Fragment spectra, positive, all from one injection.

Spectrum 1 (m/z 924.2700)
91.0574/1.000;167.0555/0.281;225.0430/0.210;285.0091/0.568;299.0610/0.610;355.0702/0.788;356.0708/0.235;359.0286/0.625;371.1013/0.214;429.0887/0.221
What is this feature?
Reads as siloxane background ion. Estimated probability 0.95. Observed at 570 s.

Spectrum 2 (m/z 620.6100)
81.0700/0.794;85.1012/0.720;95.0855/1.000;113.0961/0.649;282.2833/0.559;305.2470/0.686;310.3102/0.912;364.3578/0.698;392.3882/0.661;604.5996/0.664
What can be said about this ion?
Low-mass fragments fit 85.1012 C6H13+. No confident formula. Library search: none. Observed at 583 s.

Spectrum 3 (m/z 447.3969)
82.9894/0.697 <H4O3P+>;85.1013/1.000 <C6H13+>;86.1056/0.064;91.0584/0.027;99.1179/0.087 <C7H15+>;113.1336/0.066 <C8H17+>;127.1500/0.026;165.1409/0.029
Which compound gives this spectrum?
Ion formula probably C26H56O3P+. Estimated probability 0.56. Observed at 567 s.
Candidates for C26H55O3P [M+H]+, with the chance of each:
  0.21 ditridecyl hydrogen phosphite, CCCCCCCCCCCCCOP(O)OCCCCCCCCCCCCC
  0.07 didodecyl ethyl phosphite, CCCCCCCCCCCCOP(OCC)OCCCCCCCCCCCC
  0.72 none of these

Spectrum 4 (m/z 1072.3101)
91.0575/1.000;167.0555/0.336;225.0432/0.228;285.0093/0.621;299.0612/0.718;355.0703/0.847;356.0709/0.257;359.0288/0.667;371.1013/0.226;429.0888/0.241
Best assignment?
Reads as siloxane background ion. Estimated probability 0.95. Observed at 563 s.

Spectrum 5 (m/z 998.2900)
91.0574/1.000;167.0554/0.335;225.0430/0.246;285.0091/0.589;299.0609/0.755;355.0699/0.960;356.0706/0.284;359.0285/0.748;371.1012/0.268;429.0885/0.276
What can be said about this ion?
Reads as siloxane background ion. Estimated probability 0.95. Observed at 586 s.

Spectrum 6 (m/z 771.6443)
81.0701/0.199 <C6H9+>;83.0858/0.110 <C6H11+>;85.1013/0.090 <C6H13+>;95.0856/0.286 <C7H11+>;97.1022/0.087 <C7H13+>;109.1012/0.178 <C8H13+>;123.1169/0.083 <C9H15+>;135.1183/0.063 <C10H15+>;264.2726/0.062;771.6465/1.000 <C47H88NaO6+ (precursor)>
Which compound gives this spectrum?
Ion formula probably C47H88NaO6+. Estimated probability 0.59. Observed at 567 s.

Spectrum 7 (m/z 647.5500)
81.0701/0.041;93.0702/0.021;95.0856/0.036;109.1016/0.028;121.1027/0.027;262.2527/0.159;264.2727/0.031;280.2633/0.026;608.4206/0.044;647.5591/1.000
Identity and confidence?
Low-mass fragments fit 121.1027 C9H13+, 109.1016 C8H13+, 93.0702 C7H9+. No confident formula. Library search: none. Observed at 576 s.

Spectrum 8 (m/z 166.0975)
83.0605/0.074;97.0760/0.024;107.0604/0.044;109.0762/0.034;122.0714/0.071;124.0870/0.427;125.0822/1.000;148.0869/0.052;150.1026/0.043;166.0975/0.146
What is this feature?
Losses from the precursor: C2H2O to 124.0870. Formula candidates: C8H12N3O+ (score 0.68, explains 95%). Top candidate: [M+H]+ of C8H11N3O. If C8H12N3O+: fragments: 148.0869 C8H10N3+, 124.0870 C6H10N3+, 122.0714 C6H8N3+, 107.0604 C6H7N2+, 83.0605 C4H7N2+. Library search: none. Observed at 568 s.

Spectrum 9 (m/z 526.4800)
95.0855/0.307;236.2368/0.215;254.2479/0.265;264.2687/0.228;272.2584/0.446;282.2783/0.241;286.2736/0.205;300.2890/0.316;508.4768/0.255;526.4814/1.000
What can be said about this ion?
Formula candidates: C32H64NO4+ (score 0.42, explains 83%). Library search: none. Observed at 577 s.

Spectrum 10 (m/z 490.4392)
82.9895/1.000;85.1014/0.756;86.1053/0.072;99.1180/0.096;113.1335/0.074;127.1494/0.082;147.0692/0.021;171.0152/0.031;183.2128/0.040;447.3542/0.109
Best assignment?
Low-mass fragments fit 127.1494 C9H19+, 113.1335 C8H17+, 99.1180 C7H15+, 85.1014 C6H13+. No confident formula. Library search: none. Observed at 575 s.

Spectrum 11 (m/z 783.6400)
81.0701/0.109 <C6H9+>;83.0865/0.071 <C6H11+>;95.0856/0.160 <C7H11+>;97.1012/0.064 <C7H13+>;109.1013/0.097 <C8H13+>;121.1012/0.065 <C9H13+>;123.1184/0.071 <C9H15+>;521.4578/0.044;543.4399/0.045;783.6478/1.000 <C48H88NaO6+ (precursor)>
What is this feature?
Ion formula probably C48H88NaO6+. Observed at 564 s.

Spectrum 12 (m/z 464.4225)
82.9894/1.000 <H4O3P+>;85.1013/0.820 <C6H13+>;86.1046/0.068;99.1169/0.114 <C7H15+>;113.1326/0.092 <C8H17+>;127.1481/0.051 <C9H19+>;183.2111/0.056 <C13H27+>;300.0640/0.021;447.3481/0.096
Which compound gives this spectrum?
C26H59NO3P+; most likely C26H55O3P as [M+NH4]+. No structure assigned. This ion alone may not settle the call. Estimated probability 0.80. Observed at 573 s.

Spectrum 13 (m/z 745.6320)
81.0701/0.104 <C6H9+>;83.0865/0.051 <C6H11+>;85.1021/0.047 <C6H13+>;95.0856/0.167 <C7H11+>;97.1020/0.048 <C7H13+>;109.1011/0.110 <C8H13+>;264.2726/0.050;503.4175/0.046;517.4225/0.062 <C33H57O4+>;745.6337/1.000 <C47H85O6+ (precursor)>
What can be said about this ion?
Ion formula probably C47H85O6+. This ion alone may not settle the call. Estimated probability 0.69. Observed at 567 s.

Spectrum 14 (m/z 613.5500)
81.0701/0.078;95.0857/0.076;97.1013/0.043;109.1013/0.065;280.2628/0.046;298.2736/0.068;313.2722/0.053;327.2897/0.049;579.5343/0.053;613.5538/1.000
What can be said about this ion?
Low-mass fragments fit 97.1013 C7H13+. Formula candidates: C36H73N2O5+ (score 0.08, explains 77%). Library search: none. Observed at 557 s.

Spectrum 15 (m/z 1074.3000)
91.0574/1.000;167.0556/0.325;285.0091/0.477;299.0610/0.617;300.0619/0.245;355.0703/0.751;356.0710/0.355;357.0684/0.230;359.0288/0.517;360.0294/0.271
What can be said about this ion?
Reads as siloxane background ion. Estimated probability 0.95. Observed at 569 s.

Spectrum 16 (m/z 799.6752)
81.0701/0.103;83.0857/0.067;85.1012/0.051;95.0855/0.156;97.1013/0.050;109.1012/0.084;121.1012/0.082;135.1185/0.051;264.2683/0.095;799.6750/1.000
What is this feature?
Low-mass fragments fit 135.1185 C10H15+, 97.1013 C7H13+, 85.1012 C6H13+, 83.0857 C6H11+. No confident formula. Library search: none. Observed at 579 s.

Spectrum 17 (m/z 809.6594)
81.0701/0.123 <C6H9+>;83.0857/0.069 <C6H11+>;95.0856/0.139 <C7H11+>;109.1012/0.079 <C8H13+>;111.0805/0.053 <C7H11O+>;121.1013/0.117 <C9H13+>;123.1170/0.066 <C9H15+>;135.1168/0.079 <C10H15+>;555.4390/0.094;809.6640/1.000 <C50H90NaO6+ (precursor)>
What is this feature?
C50H90NaO6+; most likely C50H90O6 as [M+Na]+. No structure assigned. Estimated probability 0.88. Observed at 557 s.

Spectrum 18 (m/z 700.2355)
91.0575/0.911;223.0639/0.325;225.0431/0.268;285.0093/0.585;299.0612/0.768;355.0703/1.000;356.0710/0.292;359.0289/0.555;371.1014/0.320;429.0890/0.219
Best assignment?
Reads as siloxane background ion. Estimated probability 0.95. Observed at 574 s.

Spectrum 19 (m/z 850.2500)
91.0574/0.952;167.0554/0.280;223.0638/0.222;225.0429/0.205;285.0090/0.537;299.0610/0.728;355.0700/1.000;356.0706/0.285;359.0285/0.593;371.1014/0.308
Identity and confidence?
Reads as siloxane background ion. Estimated probability 0.95. Observed at 577 s.

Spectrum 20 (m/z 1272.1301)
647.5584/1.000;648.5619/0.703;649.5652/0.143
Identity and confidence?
Composition C78H152NaO10+; not identified further. This ion alone may not settle the call. Some main peaks are unassigned, so the spectrum may be mixed. Observed at 581 s.

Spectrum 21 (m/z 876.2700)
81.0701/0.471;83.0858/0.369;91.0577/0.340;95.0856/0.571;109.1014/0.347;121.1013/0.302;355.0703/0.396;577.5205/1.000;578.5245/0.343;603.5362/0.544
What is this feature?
Low-mass fragments fit 83.0858 C6H11+. No confident formula. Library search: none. Observed at 557 s.

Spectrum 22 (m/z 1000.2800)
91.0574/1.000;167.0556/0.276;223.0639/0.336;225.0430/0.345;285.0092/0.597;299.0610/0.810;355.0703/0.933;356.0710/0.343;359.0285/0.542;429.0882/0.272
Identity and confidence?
Reads as siloxane background ion. Estimated probability 0.95. Observed at 565 s.

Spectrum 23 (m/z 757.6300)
81.0701/0.139 <C6H9+>;83.0857/0.060 <C6H11+>;85.1013/0.050 <C6H13+>;95.0855/0.182 <C7H11+>;97.1012/0.061 <C7H13+>;109.1013/0.135 <C8H13+>;121.1012/0.044 <C9H13+>;123.1170/0.065 <C9H15+>;434.2996/0.051;757.6323/1.000 <C46H86NaO6+ (precursor)>
Identity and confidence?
C46H86NaO6+; most likely C46H86O6 as [M+Na]+. No structure assigned. This scan alone may not settle the call. Estimated probability 0.75. Observed at 567 s.

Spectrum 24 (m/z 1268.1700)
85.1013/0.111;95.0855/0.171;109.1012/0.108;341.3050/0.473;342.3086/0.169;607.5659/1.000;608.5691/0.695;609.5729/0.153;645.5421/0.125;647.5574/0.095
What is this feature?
Low-mass fragments fit 85.1013 C6H13+. No confident formula. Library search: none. Observed at 586 s.

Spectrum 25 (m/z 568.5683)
81.0701/0.252 <C6H9+>;83.0858/0.185 <C6H11+>;95.0856/0.306 <C7H11+>;97.1013/0.218 <C7H13+>;124.0870/0.248;282.2788/0.618 <C18H36NO+>;300.2890/1.000 <C18H38NO2+>;301.2925/0.261;312.3254/0.524 <C20H42NO+>;568.5693/0.833 <C36H74NO3+ (precursor)>
What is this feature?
Ion formula probably C36H74NO3+. This scan alone may not settle the call. Estimated probability 0.63. Observed at 576 s.

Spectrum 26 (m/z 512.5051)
95.0856/0.232 <C7H11+>;254.2477/0.514 <C16H32NO+>;256.2634/0.503 <C16H34NO+>;268.2633/0.273 <C17H34NO+>;272.2584/0.688 <C16H34NO2+>;282.2789/0.430 <C18H36NO+>;284.2945/0.426 <C18H38NO+>;286.2735/0.369 <C17H36NO2+>;300.2892/0.623 <C18H38NO2+>;512.5053/1.000 <C32H66NO3+ (precursor)>
What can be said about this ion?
Ion formula probably C32H66NO3+. Estimated probability 0.81. Observed at 559 s.

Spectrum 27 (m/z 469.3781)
85.1019/0.017 <C6H13+>;104.9726/0.072;148.9457/0.013;151.0535/0.014;254.2880/0.017;287.1747/0.220 <C13H29NaO3P+>;288.1800/0.030;469.3788/1.000 <C26H55NaO3P+ (precursor)>
What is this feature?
C26H55NaO3P+; most likely C26H55O3P as [M+Na]+. No structure assigned. Estimated probability 0.82. Observed at 572 s.
Candidates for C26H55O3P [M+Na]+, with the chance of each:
  0.33 ditridecyl hydrogen phosphite, CCCCCCCCCCCCCOP(O)OCCCCCCCCCCCCC
  0.11 bis(11-methyldodecyl) hydrogen phosphite, CC(C)CCCCCCCCCCOP(O)OCCCCCCCCCCC(C)C
  0.56 none of these

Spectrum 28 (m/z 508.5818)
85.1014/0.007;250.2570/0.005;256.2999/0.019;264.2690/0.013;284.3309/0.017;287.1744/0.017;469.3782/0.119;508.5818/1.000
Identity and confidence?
Ion formula probably C35H74N+. Observed at 575 s.

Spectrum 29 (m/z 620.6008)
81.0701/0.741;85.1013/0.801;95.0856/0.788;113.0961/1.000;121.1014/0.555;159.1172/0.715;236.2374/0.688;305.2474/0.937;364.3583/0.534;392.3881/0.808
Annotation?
Formula candidates: C40H78NO3+ (score 0.56, explains 100%). If C40H78NO3+: peaks explained: 392.3881 C26H50NO+, 364.3583 C24H46NO+, 305.2474 C20H33O2+, 236.2374 C16H30N+, 159.1172 C12H15+, 121.1014 C9H13+, 113.0961 C7H13O+, 95.0856 C7H11+, 85.1013 C6H13+, 81.0701 C6H9+. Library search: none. Observed at 575 s.

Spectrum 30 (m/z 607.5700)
81.0700/0.459 <C6H9+>;83.0857/0.311 <C6H11+>;85.1013/0.401 <C6H13+>;95.0855/0.699 <C7H11+>;97.1012/0.379 <C7H13+>;109.1012/0.413 <C8H13+>;111.1167/0.146 <C8H15+>;123.1168/0.276 <C9H15+>;266.2838/0.133;607.5655/1.000 <C39H75O4+ (precursor)>
Which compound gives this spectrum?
Ion formula probably C39H75O4+. Observed at 582 s.

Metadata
Acquired on: Q Exactive
Run type: blank
Dataset: hair follicles propimycin detection
Accession: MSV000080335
